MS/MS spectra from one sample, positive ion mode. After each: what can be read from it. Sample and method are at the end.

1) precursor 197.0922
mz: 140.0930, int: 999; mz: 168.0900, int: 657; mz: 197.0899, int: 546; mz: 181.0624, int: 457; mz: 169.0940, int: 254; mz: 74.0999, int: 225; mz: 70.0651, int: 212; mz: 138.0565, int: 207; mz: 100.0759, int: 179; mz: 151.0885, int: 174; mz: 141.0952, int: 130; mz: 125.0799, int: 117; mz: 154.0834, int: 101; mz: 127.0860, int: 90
Tentative composition C9H13N2O3+. Collision energy 4.

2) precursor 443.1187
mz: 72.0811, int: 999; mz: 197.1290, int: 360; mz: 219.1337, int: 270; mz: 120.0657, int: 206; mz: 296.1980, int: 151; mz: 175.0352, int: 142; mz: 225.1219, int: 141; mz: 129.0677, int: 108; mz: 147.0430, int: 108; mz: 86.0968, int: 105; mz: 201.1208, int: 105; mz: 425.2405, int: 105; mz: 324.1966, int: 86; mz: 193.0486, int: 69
Small ions: 120.0657 C4H10NO3+, 86.0968 C5H12N+, 72.0811 C4H10N+. Collision energy 4.

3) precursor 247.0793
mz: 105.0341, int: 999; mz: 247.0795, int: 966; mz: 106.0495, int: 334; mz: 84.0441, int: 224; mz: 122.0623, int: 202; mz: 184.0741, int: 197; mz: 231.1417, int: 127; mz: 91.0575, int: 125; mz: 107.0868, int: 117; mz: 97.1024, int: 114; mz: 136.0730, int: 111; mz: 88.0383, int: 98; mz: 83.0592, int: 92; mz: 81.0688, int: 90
Small ions: 106.0495 C3H8NO3+, 84.0441 C4H6NO+. Possible markers: 84.0441 (glutamate or glutamine fragment). Collision energy 4.

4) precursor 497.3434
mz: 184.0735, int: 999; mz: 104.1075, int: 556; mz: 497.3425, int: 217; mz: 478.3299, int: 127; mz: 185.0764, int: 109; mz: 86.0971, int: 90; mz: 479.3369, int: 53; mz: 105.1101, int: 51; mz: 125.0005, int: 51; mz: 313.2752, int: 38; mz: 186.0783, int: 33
The ion is C24H51NO7P+. Likely class: Glycerophospholipids. The selected precursor is its M+1 isotope peak. Estimated probability 0.95. Collision energy 4.

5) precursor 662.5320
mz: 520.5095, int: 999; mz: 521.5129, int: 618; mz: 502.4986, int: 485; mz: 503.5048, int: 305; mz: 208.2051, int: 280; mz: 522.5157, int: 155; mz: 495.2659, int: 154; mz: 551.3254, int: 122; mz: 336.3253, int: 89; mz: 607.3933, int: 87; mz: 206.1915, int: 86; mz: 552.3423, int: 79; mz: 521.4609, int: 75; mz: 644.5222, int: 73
Neutral losses: C2H8NO4P to 521.5129. The ion is C36H74N2O6P+. The selected precursor is its M+1 isotope peak. Collision energy 4.

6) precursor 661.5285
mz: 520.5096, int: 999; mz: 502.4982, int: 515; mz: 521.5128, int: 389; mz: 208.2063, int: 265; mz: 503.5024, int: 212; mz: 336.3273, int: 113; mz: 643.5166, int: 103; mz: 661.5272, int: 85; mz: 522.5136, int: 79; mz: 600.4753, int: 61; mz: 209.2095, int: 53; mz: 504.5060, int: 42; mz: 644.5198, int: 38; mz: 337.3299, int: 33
Neutral losses: H2O to 643.5166, C2H8NO4P to 520.5096. A weak lead: PE-Cer 34:1;O2, C36H73N2O6P, [M+H]+. Estimated probability 0.54. Collision energy 4.

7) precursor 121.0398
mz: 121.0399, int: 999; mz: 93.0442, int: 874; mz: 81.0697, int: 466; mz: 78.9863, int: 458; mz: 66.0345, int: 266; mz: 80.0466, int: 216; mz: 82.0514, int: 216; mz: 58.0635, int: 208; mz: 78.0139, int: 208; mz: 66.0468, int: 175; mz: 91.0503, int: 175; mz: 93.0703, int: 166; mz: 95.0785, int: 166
Neutral losses: CO to 93.0442. Likely formula C6H4N2O ([M+H]+, ion C6H5N2O+). Collision energy 4.

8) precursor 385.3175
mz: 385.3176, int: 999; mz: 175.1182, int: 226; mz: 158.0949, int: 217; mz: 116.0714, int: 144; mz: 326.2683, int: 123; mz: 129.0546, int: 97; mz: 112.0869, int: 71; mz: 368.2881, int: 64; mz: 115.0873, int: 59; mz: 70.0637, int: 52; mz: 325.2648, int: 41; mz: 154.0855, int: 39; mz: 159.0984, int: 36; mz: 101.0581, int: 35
Likely formula C20H40N4O3 ([M+H]+, ion C20H41N4O3+). Estimated probability 0.94. Collision energy 4.
Possible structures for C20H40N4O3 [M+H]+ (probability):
  C14:0 N-Acyl Arginine, CCCCCCCCCCCCCC(=O)NC(CCCN=C(N)N)C(=O)O, p=21%
  none of these, p=79%

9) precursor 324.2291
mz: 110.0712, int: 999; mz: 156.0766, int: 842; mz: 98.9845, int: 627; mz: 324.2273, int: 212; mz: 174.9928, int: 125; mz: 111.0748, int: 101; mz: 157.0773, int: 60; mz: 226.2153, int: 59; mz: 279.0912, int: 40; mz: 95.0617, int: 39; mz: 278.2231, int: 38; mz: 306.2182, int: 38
Tentatively His-C11:0, CCCCCCCCCCC(=O)NC(Cc1ncc[nH]1)C(=O)O or a related isomer (C17H29N3O3, [M+H]+). Likely class: Carboxylic acids and derivatives. Estimated probability 0.66. Collision energy 4.
Possible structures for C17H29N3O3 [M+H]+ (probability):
  His-C11:0, CCCCCCCCCCC(=O)NC(Cc1ncc[nH]1)C(=O)O, p=11%
  none of these, p=89%

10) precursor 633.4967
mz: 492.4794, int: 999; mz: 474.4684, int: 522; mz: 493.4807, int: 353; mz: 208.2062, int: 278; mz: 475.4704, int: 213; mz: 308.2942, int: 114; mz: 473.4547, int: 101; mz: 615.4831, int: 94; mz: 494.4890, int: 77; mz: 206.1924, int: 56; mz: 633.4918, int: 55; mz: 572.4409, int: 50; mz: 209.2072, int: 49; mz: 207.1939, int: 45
Neutral losses: C2H8NO4P to 492.4794. Likely the lipid PE-Cer 32:1;O2 (C34H69N2O6P, [M+H]+). Estimated probability 0.71. Collision energy 4.

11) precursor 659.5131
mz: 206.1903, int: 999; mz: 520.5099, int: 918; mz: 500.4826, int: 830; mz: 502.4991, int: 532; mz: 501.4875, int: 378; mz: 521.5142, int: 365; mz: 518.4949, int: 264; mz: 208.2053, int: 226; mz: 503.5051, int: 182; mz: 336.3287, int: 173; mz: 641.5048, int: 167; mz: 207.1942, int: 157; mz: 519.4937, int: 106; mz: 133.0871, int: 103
Neutral losses: H2O to 641.5048, C2H8NO4P to 518.4949. Likely formula C36H71N2O6P ([M+H]+, ion C36H72N2O6P+). Estimated probability 0.89. Collision energy 4.

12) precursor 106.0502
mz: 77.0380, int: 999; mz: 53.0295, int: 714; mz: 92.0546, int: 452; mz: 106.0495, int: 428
Tentative composition C3H8NO3+. Much of the strong signal is not assigned to this ion. Collision energy 4.

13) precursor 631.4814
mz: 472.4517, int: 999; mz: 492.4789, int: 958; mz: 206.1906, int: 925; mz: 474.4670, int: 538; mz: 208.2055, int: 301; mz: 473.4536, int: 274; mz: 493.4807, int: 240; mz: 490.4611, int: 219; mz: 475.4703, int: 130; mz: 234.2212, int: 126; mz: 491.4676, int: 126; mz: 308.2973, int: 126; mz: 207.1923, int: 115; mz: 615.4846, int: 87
Neutral losses: C2H8NO4P to 490.4611. Likely the lipid PE-Cer 32:2;O2 (C34H67N2O6P, [M+H]+). Estimated probability 0.76. Collision energy 4.

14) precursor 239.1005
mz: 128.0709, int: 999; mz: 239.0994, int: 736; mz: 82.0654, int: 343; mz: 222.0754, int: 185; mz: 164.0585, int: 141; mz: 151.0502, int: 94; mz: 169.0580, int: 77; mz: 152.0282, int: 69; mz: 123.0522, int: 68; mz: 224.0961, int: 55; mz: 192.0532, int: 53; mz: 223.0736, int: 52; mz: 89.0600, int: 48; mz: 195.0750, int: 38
Neutral losses: NH3 to 222.0754. Small ions: 128.0709 C6H10NO2+, 82.0654 C5H8N+. Formula candidates: C9H16N2NaO4+, score 0.24. Collision energy 4.

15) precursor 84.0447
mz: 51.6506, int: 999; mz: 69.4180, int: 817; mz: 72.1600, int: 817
The ion is C4H6NO+. Possibly formed in the source. Much of the strong signal is not assigned to this ion. Collision energy 4.

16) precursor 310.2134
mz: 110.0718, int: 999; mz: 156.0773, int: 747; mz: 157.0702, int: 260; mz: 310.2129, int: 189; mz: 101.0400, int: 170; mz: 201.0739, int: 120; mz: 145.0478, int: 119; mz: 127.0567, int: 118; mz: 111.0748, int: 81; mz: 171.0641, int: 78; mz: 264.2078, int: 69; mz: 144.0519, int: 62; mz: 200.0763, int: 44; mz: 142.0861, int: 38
Tentatively C10:0 N-Acyl Histidine, CCCCCCCCCC(=O)NC(Cc1cnc[nH]1)C(=O)O (C16H27N3O3, [M+H]+). Estimated probability 0.57. Collision energy 4.
Possible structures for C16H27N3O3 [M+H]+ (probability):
  C10:0 N-Acyl Histidine, CCCCCCCCCC(=O)NC(Cc1cnc[nH]1)C(=O)O, p=57%
  none of these, p=43%

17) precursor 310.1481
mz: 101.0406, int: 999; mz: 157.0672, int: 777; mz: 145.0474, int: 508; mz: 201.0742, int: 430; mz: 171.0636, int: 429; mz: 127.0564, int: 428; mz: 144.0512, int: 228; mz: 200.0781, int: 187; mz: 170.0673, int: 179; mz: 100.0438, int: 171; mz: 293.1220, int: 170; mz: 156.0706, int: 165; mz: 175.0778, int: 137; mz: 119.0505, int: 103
Neutral losses: NH3 to 293.1220. Collision energy 4.

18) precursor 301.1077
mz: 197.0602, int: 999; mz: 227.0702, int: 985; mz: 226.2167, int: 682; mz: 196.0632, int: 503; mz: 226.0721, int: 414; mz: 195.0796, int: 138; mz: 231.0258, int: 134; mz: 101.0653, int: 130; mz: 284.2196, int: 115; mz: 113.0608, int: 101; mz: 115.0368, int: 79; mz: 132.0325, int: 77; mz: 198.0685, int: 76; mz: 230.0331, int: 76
Tentative composition C17H17O5+. Collision energy 4.

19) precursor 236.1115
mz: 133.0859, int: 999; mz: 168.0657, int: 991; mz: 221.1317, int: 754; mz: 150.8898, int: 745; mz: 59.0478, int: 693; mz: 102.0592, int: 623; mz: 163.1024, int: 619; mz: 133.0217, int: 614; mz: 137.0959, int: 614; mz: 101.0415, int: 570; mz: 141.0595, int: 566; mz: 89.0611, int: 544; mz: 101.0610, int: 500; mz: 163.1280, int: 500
Unassigned. Collision energy 4.

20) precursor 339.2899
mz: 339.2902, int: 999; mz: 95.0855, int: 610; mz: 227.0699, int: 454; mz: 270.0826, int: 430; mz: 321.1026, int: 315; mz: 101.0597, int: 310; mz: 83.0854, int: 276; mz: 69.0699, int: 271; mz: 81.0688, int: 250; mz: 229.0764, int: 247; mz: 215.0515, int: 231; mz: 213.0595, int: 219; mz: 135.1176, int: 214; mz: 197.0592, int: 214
Small ions: 101.0597 C5H9O2+, 95.0855 C7H11+, 83.0854 C6H11+. Collision energy 4.

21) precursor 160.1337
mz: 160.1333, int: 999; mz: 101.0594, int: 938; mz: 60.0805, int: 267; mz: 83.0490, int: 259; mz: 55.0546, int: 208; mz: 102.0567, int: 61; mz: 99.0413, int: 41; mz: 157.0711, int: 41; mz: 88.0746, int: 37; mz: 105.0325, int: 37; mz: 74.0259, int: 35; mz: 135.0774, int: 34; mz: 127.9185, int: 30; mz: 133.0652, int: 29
Neutral losses: C3H9N to 101.0594. Tentative composition C8H18NO2+. This spectrum alone may not be enough to confirm it. Estimated probability 0.80. Collision energy 4.

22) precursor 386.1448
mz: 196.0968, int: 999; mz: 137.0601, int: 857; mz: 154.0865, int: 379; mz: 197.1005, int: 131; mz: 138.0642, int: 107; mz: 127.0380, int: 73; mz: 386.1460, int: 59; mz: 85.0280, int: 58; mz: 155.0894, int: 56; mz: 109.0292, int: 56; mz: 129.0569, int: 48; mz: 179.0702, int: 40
Small ions: 154.0865 C8H12NO2+, 109.0292 C6H5O2+, 85.0280 C4H5O2+. Collision energy 4.

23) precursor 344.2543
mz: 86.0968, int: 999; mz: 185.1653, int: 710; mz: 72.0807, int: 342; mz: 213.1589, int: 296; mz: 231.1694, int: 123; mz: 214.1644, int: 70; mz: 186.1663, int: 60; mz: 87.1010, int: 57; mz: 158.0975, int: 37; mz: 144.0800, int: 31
Small ions: 86.0968 C5H12N+, 72.0807 C4H10N+. Possible markers: 86.0968 (leucine or isoleucine immonium). Formula candidates: C17H34N3O4+, score 0.10. Collision energy 4.

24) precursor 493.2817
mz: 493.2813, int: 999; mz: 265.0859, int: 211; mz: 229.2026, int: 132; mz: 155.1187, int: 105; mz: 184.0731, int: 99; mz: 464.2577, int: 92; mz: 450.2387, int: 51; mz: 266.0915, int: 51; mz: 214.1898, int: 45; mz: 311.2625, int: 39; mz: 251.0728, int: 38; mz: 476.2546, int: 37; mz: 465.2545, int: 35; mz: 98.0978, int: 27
Neutral losses: NH3 to 476.2546. Small ions: 155.1187 C8H15N2O+. Collision energy 4.

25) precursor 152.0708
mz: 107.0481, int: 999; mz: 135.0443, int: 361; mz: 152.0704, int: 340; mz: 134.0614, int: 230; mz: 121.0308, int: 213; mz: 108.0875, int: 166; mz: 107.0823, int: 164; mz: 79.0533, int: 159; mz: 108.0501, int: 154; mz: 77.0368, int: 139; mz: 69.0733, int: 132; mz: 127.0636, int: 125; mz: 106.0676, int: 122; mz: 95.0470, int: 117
Neutral losses: NH3 to 135.0443, H2O to 134.0614. The ion is C8H10NO2+. Collision energy 4.

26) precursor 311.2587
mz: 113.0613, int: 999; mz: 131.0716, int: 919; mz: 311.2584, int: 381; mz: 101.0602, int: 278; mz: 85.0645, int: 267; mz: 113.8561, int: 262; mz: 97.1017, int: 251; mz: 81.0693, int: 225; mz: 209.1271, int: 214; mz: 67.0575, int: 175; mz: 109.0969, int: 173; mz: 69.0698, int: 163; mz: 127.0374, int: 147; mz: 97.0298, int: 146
Tentative composition C19H35O3+. Possibly formed in the source. Collision energy 4.

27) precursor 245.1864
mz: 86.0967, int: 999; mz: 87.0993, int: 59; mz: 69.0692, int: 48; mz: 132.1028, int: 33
Tentatively H-Leu-Ile-OH, CCC(C)C(NC(=O)C(N)CC(C)C)C(=O)O or a related isomer (C12H24N2O3, [M+H]+). Estimated probability 0.52. Collision energy 4.
Possible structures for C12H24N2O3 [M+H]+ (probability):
  Isoleucylisoleucine, CCC(C)C(N)C(=O)NC(C(=O)O)C(C)CC, p=6%
  Leucylleucine, CC(C)CC(N)C(=O)NC(CC(C)C)C(=O)O, p=5%
  H-Leu-Ile-OH, CCC(C)C(NC(=O)C(N)CC(C)C)C(=O)O, p=5%
  H-Ile-Leu-OH, CCC(C)C(N)C(=O)NC(CC(C)C)C(=O)O, p=4%
  none of these, p=80%

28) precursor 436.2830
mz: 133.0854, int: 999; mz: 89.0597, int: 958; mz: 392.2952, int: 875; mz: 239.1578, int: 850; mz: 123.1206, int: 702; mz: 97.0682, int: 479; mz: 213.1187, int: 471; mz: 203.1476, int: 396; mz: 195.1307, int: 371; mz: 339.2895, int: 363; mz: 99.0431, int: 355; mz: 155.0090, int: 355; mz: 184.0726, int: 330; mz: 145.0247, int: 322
Small ions: 89.0597 C4H9O2+. Possible markers: 89.0597 (polyethylene glycol unit). Collision energy 4.

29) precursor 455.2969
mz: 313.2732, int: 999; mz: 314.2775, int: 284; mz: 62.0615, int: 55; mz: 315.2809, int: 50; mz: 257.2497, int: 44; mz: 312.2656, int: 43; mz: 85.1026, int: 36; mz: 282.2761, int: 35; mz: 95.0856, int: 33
The ion is C21H45NO7P+. Likely class: Glycerophospholipids. The selected precursor is its M+1 isotope peak. Estimated probability 0.98. Collision energy 4.
